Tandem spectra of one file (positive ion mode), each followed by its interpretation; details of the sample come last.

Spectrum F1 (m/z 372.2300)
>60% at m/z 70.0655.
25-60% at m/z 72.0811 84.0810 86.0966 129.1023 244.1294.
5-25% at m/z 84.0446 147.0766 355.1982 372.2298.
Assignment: Low-mass fragments fit 129.1023 C6H13N2O+, 86.0966 C5H12N+, 84.0810 C5H10N+, 72.0811 C4H10N+, 70.0655 C4H8N+. Often a marker: 86.0966 (leucine or isoleucine immonium), 84.0810 (lysine or pipecolate immonium), 70.0655 (proline immonium); isomers are possible. RT 1.1 min.

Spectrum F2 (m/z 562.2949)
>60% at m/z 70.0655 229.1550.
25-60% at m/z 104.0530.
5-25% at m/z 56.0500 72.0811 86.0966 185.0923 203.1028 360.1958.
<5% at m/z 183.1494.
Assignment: Low-mass fragments fit 86.0966 C5H12N+, 72.0811 C4H10N+, 70.0655 C4H8N+, 56.0500 C3H6N+. Often a marker: 70.0655 (proline immonium); isomers are possible. Candidate ion formulas, none certain: C29H44N3O6S+ 0.46. RT 1.2 min.

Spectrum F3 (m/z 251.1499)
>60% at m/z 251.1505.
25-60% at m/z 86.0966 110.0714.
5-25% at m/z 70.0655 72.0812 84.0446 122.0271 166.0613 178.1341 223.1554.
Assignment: Mass differences fit CO to 223.1554. Best ion formula, uncertain: C12H19N4O2+. Likely class: Carboxylic acids and derivatives. RT 1.5 min.

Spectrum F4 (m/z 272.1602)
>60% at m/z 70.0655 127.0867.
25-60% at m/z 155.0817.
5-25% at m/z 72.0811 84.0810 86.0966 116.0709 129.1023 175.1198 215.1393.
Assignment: Tentatively Gly-Pro-Val, CC(C)C(NC(=O)C1CCCN1C(=O)CN)C(=O)O or a related isomer (C12H21N3O4, [M+H]+). Likely class: Polypeptides. RT 1.5 min.
Candidates for C12H21N3O4 [M+H]+, with the chance of each: Gly-Pro-Val, CC(C)C(NC(=O)C1CCCN1C(=O)CN)C(=O)O: 0.67 | something else: 0.33

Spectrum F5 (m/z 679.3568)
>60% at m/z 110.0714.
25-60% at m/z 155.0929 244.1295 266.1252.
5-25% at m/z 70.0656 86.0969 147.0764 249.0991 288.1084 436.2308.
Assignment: Low-mass fragments fit 155.0929 C6H11N4O+, 147.0764 C5H11N2O3+, 110.0714 C5H8N3+, 86.0969 C5H12N+, 70.0656 C4H8N+. Often a marker: 110.0714 (histidine immonium), 70.0656 (proline immonium); isomers are possible. RT 1.6 min.

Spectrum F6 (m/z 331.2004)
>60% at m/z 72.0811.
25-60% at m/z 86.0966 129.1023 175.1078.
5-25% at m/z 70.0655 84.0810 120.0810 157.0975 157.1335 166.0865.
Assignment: Low-mass fragments fit 129.1023 C6H13N2O+, 120.0810 C8H10N+, 86.0966 C5H12N+, 72.0811 C4H10N+, 70.0655 C4H8N+. Often a marker: 120.0810 (phenylalanine immonium), 86.0966 (leucine or isoleucine immonium), 70.0655 (proline immonium); isomers are possible. RT 1.6 min.

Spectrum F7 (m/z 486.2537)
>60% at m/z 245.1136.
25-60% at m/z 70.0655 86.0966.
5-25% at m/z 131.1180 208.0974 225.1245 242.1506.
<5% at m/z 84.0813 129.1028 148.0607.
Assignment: Low-mass fragments fit 131.1180 C6H15N2O+, 86.0966 C5H12N+, 70.0655 C4H8N+. Often a marker: 86.0966 (leucine or isoleucine immonium), 70.0655 (proline immonium); isomers are possible. RT 1.7 min.

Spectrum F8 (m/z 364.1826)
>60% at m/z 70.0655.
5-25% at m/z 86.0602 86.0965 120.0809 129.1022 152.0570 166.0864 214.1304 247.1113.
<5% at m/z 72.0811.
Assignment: Low-mass fragments fit 166.0864 C9H12NO2+, 129.1022 C6H13N2O+, 120.0809 C8H10N+, 86.0965 C5H12N+, 70.0655 C4H8N+. Often a marker: 70.0655 (proline immonium); isomers are possible. Candidate ion formulas, none certain: C13H26N5O7+ 0.08. RT 1.7 min.

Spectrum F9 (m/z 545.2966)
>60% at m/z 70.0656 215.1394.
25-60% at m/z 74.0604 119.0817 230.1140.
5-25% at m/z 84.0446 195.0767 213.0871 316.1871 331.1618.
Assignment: Low-mass fragments fit 119.0817 C4H11N2O2+, 84.0446 C4H6NO+, 74.0604 C3H8NO+, 70.0656 C4H8N+. Often a marker: 70.0656 (proline immonium); isomers are possible. RT 1.9 min.

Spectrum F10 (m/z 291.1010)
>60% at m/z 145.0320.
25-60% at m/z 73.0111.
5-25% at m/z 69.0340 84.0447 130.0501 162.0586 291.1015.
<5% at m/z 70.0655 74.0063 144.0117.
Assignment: Mass differences fit C5H7NO3 to 162.0586. [M+H]+ of C11H18N2O5S; best candidate, uncertain: CC=CSCC(NC(=O)CCC(N)C(=O)O)C(=O)O. Likely class: Carboxylic acids and derivatives. RT 2.1 min.
Candidates for C11H18N2O5S [M+H]+, with the chance of each: CC=CSCC(NC(=O)CCC(N)C(=O)O)C(=O)O: 0.51 | something else: 0.49

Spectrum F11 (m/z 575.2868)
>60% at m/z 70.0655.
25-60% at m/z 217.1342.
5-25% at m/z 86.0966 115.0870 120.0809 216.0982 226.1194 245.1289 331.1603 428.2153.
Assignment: Low-mass fragments fit 120.0809 C8H10N+, 115.0870 C5H11N2O+, 86.0966 C5H12N+, 70.0655 C4H8N+. Often a marker: 120.0809 (phenylalanine immonium), 70.0655 (proline immonium); isomers are possible. RT 2.8 min.

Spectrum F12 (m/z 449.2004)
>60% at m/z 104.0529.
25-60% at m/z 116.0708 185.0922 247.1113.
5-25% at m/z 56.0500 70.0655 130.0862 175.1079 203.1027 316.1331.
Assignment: Low-mass fragments fit 130.0862 C6H12NO2+, 116.0708 C5H10NO2+, 70.0655 C4H8N+, 56.0500 C3H6N+. RT 2.8 min.

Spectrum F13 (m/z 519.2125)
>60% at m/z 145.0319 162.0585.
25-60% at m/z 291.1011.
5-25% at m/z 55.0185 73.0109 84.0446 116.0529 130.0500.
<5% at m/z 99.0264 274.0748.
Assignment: Low-mass fragments fit 130.0500 C5H8NO3+, 84.0446 C4H6NO+. Often a marker: 84.0446 (glutamate or glutamine fragment); isomers are possible. Candidate ion formulas, none certain: C21H35N4O9S+ 0.10. RT 3.0 min.

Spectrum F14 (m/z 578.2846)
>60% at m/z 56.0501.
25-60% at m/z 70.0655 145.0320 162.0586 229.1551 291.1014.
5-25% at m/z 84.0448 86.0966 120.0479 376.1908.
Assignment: Ion C24H44N5O9S+, likely [M+H]+ of C24H43N5O9S; structure open. Likely class: Polypeptides. RT 3.2 min.

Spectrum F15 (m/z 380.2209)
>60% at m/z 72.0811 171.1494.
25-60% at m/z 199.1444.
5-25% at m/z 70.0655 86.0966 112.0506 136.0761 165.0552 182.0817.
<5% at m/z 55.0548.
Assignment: Low-mass fragments fit 171.1494 C9H19N2O+, 136.0761 C8H10NO+, 86.0966 C5H12N+, 72.0811 C4H10N+, 70.0655 C4H8N+. RT 3.4 min.

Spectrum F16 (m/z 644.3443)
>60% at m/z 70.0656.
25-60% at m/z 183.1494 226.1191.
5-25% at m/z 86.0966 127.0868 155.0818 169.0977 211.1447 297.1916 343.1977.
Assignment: Low-mass fragments fit 169.0977 C8H13N2O2+, 155.0818 C7H11N2O2+, 127.0868 C6H11N2O+, 86.0966 C5H12N+, 70.0656 C4H8N+. Often a marker: 86.0966 (leucine or isoleucine immonium), 70.0656 (proline immonium); isomers are possible. RT 5.6 min.

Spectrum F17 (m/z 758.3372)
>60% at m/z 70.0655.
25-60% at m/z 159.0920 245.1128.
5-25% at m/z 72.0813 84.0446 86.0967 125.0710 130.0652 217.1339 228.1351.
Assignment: Best ion formula, uncertain: C35H48N7O12+. Another ion of the same compound would help confirm this. RT 5.6 min.

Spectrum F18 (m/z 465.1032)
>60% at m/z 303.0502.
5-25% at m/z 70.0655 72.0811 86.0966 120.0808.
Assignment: Mass differences fit C6H10O5 to 303.0502. Low-mass fragments fit 120.0808 C8H10N+, 86.0966 C5H12N+, 72.0811 C4H10N+, 70.0655 C4H8N+. Often a marker: 86.0966 (leucine or isoleucine immonium); isomers are possible. RT 5.8 min.

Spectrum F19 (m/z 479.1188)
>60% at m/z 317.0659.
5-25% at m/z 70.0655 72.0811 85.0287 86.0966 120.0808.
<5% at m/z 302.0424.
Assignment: Mass differences fit C6H10O5 to 317.0659. Low-mass fragments fit 120.0808 C8H10N+, 86.0966 C5H12N+, 85.0287 C4H5O2+, 72.0811 C4H10N+, 70.0655 C4H8N+. Often a marker: 70.0655 (proline immonium); isomers are possible. RT 5.9 min.

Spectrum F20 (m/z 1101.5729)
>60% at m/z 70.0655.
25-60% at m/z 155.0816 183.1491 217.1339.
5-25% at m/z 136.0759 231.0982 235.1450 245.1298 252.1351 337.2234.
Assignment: Low-mass fragments fit 155.0816 C7H11N2O2+, 136.0759 C8H10NO+, 70.0655 C4H8N+. Often a marker: 136.0759 (tyrosine immonium), 70.0655 (proline immonium); isomers are possible. RT 6.8 min.

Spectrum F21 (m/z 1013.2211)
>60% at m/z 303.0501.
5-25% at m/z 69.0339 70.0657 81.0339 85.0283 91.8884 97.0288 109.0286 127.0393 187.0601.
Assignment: [2M+H]+ of C23H22O13; probably Quercetin-3-O-glucosyl-6''-acetate, CC(=O)OCC1OC(Oc2c(-c3ccc(O)c(O)c3)oc3cc(O)cc(O)c3c2=O)C(O)C(O)C1O or a near isomer. Another ion of the same compound would help confirm this. RT 8.0 min.

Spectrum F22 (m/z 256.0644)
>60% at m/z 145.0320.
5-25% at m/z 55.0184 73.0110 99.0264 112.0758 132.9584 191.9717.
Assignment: Fragments: 145.0320 C6H9O2S+, 99.0264 C5H7S+, 73.0110 C3H5S+. Best ion formula, uncertain: C11H14NO4S+. RT 8.7 min.

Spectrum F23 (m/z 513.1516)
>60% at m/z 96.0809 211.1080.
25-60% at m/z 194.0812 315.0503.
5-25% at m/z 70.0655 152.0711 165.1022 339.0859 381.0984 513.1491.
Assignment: Low-mass fragments fit 165.1022 C9H13N2O+, 152.0711 C8H10NO2+, 96.0809 C6H10N+, 70.0655 C4H8N+. RT 8.7 min.

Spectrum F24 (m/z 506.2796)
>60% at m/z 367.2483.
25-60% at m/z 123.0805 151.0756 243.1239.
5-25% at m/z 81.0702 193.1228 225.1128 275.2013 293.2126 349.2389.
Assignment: Low-mass fragments fit 151.0756 C9H11O2+, 123.0805 C8H11O+, 81.0702 C6H9+. Candidate ion formulas, none certain: C24H46NO6P2+ 0.20. RT 8.9 min.

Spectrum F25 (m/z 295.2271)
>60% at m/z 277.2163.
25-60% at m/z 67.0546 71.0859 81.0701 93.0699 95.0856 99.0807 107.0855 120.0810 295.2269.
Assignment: Mass differences fit H2O to 277.2163. Low-mass fragments fit 107.0855 C8H11+, 93.0699 C7H9+, 81.0701 C6H9+, 71.0859 C5H11+, 67.0546 C5H7+. RT 10.3 min.

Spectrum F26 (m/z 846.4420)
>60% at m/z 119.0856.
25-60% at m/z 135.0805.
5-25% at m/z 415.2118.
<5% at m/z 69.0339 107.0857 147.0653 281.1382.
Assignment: Low-mass fragments fit 135.0805 C9H11O+, 119.0856 C9H11+. RT 11.3 min.

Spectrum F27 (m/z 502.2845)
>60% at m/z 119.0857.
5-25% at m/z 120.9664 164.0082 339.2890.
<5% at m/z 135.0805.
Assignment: Low-mass fragments fit 119.0857 C9H11+. Candidate ion formulas, none certain: C25H44NO7S+ 0.12. RT 11.6 min.

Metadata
Source given for the study: 818|Bacteroides thetaiotaomicron
Acquired on: Q Exactive
Method: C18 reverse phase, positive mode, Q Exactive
Extract: C18 SPE, methanol-water (1:1)
Medium: PSB
Treatment: Onions extract
Time: 72 h
Data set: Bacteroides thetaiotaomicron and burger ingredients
